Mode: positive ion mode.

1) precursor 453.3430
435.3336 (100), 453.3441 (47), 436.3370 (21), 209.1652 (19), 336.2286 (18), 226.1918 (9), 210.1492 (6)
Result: [M+H]+ of C24H44N4O4; best candidate, uncertain: O=C1CCCCC(=O)NCCCCCCNC(=O)CCCCC(=O)NCCCCCCN1. Class: Lactams. RT 4243 s.
Ranked candidates for C24H44N4O4 [M+H]+: 0.65 O=C1CCCCC(=O)NCCCCCCNC(=O)CCCCC(=O)NCCCCCCN1; 0.08 O=C1CCCCCNC(=O)CCCCCNC(=O)CCCCCNC(=O)CCCCCN1; 0.27 something else
Peak formulas, by exact mass: 453.3441 C24H45N4O4+ (precursor); 435.3336 C24H43N4O3+ loss of H2O; 336.2286 C18H30N3O3+; 226.1918 C12H24N3O+; 210.1492 C12H20NO2+; 209.1652 C12H21N2O+

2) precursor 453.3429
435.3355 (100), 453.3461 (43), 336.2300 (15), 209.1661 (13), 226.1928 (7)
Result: [M+H]+ of C24H44N4O4; best candidate, uncertain: O=C1CCCCC(=O)NCCCCCCNC(=O)CCCCC(=O)NCCCCCCN1. Class: Lactams. RT 4113 s.
Ranked candidates for C24H44N4O4 [M+H]+: 0.65 O=C1CCCCC(=O)NCCCCCCNC(=O)CCCCC(=O)NCCCCCCN1; 0.08 O=C1CCCCCNC(=O)CCCCCNC(=O)CCCCCNC(=O)CCCCCN1; 0.27 something else
Peak formulas, by exact mass: 453.3461 C24H45N4O4+ (precursor); 435.3355 C24H43N4O3+ loss of H2O; 209.1661 C12H21N2O+

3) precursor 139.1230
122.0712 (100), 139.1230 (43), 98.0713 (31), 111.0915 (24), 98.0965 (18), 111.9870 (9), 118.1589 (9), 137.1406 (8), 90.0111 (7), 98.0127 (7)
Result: Ion formula probably C8H15N2+. Some main peaks are unassigned, so the spectrum may be mixed. RT 4061 s.

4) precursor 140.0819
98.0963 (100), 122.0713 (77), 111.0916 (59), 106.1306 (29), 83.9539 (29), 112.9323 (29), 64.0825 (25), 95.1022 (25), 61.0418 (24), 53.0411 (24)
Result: C6H10N3O+; most likely C6H9N3O as [M+H]+. No structure assigned. RT 4164 s.

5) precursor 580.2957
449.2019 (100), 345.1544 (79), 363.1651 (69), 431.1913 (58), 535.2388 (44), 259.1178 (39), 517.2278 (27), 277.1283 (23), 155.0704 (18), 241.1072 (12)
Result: C26H46NO13+; most likely C26H42O13 as [M+NH4]+. No structure assigned. Class: Carboxylic acids and derivatives. RT 4161 s.
Ranked candidates for C26H42O13 [M+NH4]+: 0.18 CCOC(=O)CC(C)OC(=O)CC(C)OC(=O)CC(C)OC(=O)CC(C)OC(=O)CC(C)OC(=O)CC(C)O (in silico); 0.82 something else
Peak formulas, by exact mass: 535.2388 C24H39O13+ loss of C2H7N; 517.2278 C24H37O12+ loss of C2H9NO; 449.2019 C20H33O11+; 431.1913 C20H31O10+; 363.1651 C16H27O9+; 345.1544 C16H25O8+; 277.1283 C12H21O7+; 259.1178 C12H19O6+; 241.1072 C12H17O5+; 155.0704 C8H11O3+

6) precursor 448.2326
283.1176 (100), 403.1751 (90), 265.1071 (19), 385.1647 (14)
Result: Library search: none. Tentative formulas, best first: C24H34NO7+, score 0.61. If C24H34NO7+: fragment formulas: 403.1751 C22H27O7+, 385.1647 C22H25O6+, 283.1176 C14H19O6+, 265.1071 C14H17O5+. Mass differences fit C2H7N to 403.1751. RT 4366 s.

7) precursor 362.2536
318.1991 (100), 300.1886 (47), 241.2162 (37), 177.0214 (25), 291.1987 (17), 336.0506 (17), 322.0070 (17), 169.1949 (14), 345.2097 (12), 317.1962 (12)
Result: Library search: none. No confident formula. Mass differences fit C2H7N to 317.1962. Low-mass fragments fit 169.1949 C12H25+. RT 4304 s.

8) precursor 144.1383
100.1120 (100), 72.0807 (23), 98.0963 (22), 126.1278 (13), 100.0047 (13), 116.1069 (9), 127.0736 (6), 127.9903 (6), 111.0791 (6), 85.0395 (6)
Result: Ion formula probably C8H18NO+. This spectrum alone may not be enough to confirm it. RT 3970 s.
Peak formulas, by exact mass: 126.1278 C8H16N+ loss of H2O; 116.1069 C6H14NO+ loss of C2H4; 100.1120 C6H14N+ loss of C2H4O; 98.0963 C6H12N+ loss of C2H6O; 72.0807 C4H10N+ loss of C4H8O

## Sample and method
Source given for the study: environmental samples
Instrument: LTQ Orbitrap Velos Pro
Sample metadata: material: stream water; treatment: DBNPA biocide; health: hydraulic fracturing impacted; setting: Laurel stream; microcosm type: abiotic; time: day 14
Data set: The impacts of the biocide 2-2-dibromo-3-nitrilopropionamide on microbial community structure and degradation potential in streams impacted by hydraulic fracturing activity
